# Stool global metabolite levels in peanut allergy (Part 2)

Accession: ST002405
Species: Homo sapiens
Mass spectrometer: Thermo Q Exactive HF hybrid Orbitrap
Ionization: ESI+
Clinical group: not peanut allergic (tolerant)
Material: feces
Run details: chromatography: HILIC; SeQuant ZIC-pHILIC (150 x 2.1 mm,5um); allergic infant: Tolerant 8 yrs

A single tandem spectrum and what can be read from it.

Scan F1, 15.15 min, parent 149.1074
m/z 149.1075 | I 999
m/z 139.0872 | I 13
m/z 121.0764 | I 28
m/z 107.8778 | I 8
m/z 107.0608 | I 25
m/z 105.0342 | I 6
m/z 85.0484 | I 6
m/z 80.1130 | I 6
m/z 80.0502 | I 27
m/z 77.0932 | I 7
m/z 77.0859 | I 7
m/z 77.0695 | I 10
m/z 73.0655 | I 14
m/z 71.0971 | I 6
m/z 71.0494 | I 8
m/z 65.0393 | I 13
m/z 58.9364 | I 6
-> Ion formula probably C9H13N2+.
